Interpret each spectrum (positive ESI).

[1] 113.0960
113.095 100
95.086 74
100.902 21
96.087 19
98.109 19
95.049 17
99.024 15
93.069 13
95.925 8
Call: C7H13O+; most likely C7H12O as [M+H]+. No structure assigned. RT = 2.7 min

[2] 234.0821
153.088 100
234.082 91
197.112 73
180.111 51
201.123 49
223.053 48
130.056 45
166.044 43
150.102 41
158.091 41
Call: No confident match or formula. RT = 1.9 min

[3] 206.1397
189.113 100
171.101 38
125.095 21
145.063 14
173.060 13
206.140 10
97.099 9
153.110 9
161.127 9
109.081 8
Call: The ion is C9H20NO4+. This scan alone may not settle the call. RT = 3.2 min.
Peak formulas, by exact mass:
206.140 C9H20NO4+ precursor
189.113 C9H17O4+ (loss of NH3)
171.101 C9H15O3+ (loss of H2O + NH3)

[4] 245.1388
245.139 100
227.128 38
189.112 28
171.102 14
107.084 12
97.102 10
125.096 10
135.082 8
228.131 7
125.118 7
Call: The ion is C12H21O5+. This scan alone may not settle the call. RT = 3.0 min.
Peak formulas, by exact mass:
245.139 C12H21O5+ precursor
227.128 C12H19O4+ (loss of H2O)
189.112 C9H17O4+ (loss of C3H4O)
171.102 C9H15O3+ (loss of C3H6O2)
125.096 C8H13O+
97.102 C7H13+

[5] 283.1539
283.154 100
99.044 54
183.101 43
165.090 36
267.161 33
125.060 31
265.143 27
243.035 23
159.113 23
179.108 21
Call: The ion is C15H23O5+. RT = 3.1 min

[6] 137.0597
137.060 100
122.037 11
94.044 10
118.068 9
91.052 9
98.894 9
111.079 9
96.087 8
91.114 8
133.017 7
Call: C8H9O2+; most likely C8H8O2 as [M+H]+. No structure assigned. RT = 2.2 min

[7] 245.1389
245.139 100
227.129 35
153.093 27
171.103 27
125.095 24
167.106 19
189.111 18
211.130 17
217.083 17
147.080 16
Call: Tentative composition C12H21O5+. Some main peaks are unassigned, so the spectrum may be mixed. RT = 3.1 min

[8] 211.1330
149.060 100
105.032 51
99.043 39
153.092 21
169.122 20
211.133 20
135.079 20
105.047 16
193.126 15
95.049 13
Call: C12H19O3+; most likely C12H18O3 as [M+H]+. No structure assigned. This scan alone may not settle the call. RT = 2.3 min.
Peak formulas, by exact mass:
211.133 C12H19O3+ precursor
169.122 C10H17O2+ (loss of C2H2O)
153.092 C9H13O2+ (loss of C3H6O)
149.060 C9H9O2+ (loss of C3H10O)
99.043 C5H7O2+
95.049 C6H7O+

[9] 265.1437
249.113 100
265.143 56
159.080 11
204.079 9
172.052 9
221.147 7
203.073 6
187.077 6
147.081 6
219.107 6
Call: Tentative composition C15H21O4+. RT = 2.6 min.
Peak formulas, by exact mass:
265.143 C15H21O4+ precursor
249.113 C14H17O4+ (loss of CH4)
187.077 C12H11O2+ (loss of C3H10O2)
159.080 C11H11O+
147.081 C10H11O+

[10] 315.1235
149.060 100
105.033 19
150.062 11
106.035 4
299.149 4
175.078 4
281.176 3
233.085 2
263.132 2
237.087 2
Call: C18H19O5+; most likely C18H18O5 as [M+H]+. No structure assigned. This scan alone may not settle the call. RT = 2.5 min.
Peak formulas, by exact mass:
149.060 C9H9O2+
105.033 C7H5O+
Candidates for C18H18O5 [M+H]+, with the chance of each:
0.28 Diethylene glycol dibenzoate, O=C(OCCOCCOC(=O)c1ccccc1)c1ccccc1
0.72 something else

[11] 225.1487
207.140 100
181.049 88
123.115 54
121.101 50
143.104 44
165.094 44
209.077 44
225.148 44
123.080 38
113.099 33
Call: The ion is C13H21O3+. Some main peaks are unassigned, so the spectrum may be mixed. RT = 2.4 min

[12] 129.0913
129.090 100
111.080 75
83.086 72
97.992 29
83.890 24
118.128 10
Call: C7H13O2+; most likely C7H12O2 as [M+H]+. No structure assigned. RT = 2.2 min.
Peak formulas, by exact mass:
129.090 C7H13O2+ precursor
111.080 C7H11O+ (loss of H2O)
83.086 C6H11+ (loss of CH2O2)
Candidates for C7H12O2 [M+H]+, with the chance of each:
0.12 3-hydroxy-3,4-dimethylpent-4-en-2-one, C=C(C)C(C)(O)C(C)=O
0.12 5-propyloxolan-2-one, CCCC1CCC(=O)O1
0.08 CC1CCC(=O)OC1C
0.68 something else

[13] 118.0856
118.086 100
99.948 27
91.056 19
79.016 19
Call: The ion is C5H12NO2+. This scan alone may not settle the call. RT = 2.3 min

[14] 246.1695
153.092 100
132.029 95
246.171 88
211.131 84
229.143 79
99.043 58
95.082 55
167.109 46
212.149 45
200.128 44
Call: Tentative composition C12H24NO4+. RT = 2.1 min

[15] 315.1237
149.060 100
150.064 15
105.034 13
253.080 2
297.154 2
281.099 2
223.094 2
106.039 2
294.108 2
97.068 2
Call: C18H19O5+; most likely C18H18O5 as [M+H]+. No structure assigned. This scan alone may not settle the call. RT = 2.0 min.
Peak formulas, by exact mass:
149.060 C9H9O2+
105.034 C7H5O+
Candidates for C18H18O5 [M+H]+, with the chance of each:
0.24 Diethylene glycol dibenzoate, O=C(OCCOCCOC(=O)c1ccccc1)c1ccccc1
0.76 something else

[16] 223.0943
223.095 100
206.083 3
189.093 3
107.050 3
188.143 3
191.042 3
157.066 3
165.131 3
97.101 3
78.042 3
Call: Tentative composition C10H16NaO4+. This scan alone may not settle the call. RT = 2.0 min

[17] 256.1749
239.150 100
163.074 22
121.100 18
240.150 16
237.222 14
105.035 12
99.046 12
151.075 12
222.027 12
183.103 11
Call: No confident match or formula. RT = 1.9 min

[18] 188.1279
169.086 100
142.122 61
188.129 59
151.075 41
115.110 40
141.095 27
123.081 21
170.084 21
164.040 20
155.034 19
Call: C9H18NO3+; most likely C9H17NO3 as [M+H]+. No structure assigned. Some main peaks are unassigned, so the spectrum may be mixed. RT = 2.0 min

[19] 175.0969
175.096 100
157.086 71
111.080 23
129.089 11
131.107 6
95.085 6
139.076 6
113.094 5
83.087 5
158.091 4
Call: Tentatively Suberic acid, O=C(O)CCCCCCC(=O)O (C8H14O4, [M+H]+). This scan alone may not settle the call. RT = 2.6 min.
Peak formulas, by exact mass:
175.096 C8H15O4+ precursor
157.086 C8H13O3+ (loss of H2O)
139.076 C8H11O2+ (loss of 2 H2O)
131.107 C7H15O2+ (loss of CO2)
111.080 C7H11O+ (loss of CH2O2 + H2O)
95.085 C7H11+ (loss of CH4O4)
Candidates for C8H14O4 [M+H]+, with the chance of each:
0.56 Suberic acid, O=C(O)CCCCCCC(=O)O
0.44 something else

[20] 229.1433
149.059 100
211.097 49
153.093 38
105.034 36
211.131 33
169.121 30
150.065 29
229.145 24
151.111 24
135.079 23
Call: Tentative composition C12H21O4+. RT = 2.3 min

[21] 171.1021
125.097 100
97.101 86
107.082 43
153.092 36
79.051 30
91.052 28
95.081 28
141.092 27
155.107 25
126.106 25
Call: The ion is C9H15O3+. This scan alone may not settle the call. RT = 3.2 min

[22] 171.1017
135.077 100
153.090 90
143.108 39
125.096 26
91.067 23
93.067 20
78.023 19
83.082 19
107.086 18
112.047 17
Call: C9H15O3+; most likely C9H14O3 as [M+H]+. No structure assigned. RT = 2.5 min

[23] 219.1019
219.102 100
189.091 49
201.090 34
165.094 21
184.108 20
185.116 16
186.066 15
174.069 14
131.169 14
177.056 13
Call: The ion is C13H15O3+. RT = 2.8 min

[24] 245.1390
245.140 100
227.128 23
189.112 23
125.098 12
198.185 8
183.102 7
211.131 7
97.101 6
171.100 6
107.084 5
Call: Tentative composition C12H21O5+. This scan alone may not settle the call. RT = 3.1 min

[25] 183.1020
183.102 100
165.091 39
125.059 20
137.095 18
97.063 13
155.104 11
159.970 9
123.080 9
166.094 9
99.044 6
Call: C10H15O3+; most likely C10H14O3 as [M+H]+. No structure assigned. This scan alone may not settle the call. RT = 2.0 min.
Peak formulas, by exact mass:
183.102 C10H15O3+ precursor
165.091 C10H13O2+ (loss of H2O)
125.059 C7H9O2+ (loss of C3H6O)
123.080 C8H11O+ (loss of C2H4O2)
99.044 C5H7O2+ (loss of C5H8O)

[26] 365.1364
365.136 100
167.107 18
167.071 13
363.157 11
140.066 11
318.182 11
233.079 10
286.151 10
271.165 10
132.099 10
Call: Tentative composition C20H22NaO5+. Another ion of the same compound would help confirm this. RT = 2.5 min

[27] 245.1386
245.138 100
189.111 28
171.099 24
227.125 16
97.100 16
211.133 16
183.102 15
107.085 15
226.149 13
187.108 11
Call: Tentative composition C12H21O5+. RT = 2.9 min

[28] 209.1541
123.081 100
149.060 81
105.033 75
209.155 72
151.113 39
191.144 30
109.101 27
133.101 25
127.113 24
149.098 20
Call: C13H21O2+; most likely C13H20O2 as [M+H]+. No structure assigned. RT = 3.0 min

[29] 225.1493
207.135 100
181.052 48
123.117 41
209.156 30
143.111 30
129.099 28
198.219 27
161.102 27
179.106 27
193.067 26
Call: Tentative composition C13H21O3+. Some main peaks are unassigned, so the spectrum may be mixed. RT = 2.3 min

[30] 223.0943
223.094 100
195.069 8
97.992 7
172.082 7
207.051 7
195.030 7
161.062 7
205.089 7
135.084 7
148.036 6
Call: Tentative composition C10H16NaO4+. This scan alone may not settle the call. RT = 1.9 min

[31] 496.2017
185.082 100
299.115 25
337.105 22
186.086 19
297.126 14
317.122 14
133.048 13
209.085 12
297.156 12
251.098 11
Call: Tentative composition C20H34NO13+. RT = 2.0 min.
Peak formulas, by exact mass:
317.122 C14H21O8+
299.115 C17H17NO4+•
185.082 C9H13O4+

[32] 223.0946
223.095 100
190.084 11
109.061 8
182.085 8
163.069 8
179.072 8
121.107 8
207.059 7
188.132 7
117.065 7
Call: Tentative composition C10H16NaO4+. RT = 2.0 min

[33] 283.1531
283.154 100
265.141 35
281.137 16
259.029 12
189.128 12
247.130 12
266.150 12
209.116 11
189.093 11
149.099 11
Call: Neutral losses: H2O to 265.141, 2 H2O to 247.130. RT = 2.5 min

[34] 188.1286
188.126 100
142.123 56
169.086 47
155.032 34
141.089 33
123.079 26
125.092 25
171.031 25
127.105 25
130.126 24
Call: Neutral losses: CH2O2 to 142.123. By mass alone: 142.123 C8H16NO+. RT = 1.9 min

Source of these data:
Organism: Homo sapiens
MS platform: maXis
Preparation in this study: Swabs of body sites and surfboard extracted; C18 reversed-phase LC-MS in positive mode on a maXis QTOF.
Sample metadata: material: skin swab: Foot; method: C18 reversed phase, positive mode, maXis
Data set: Surferbiome Ireland
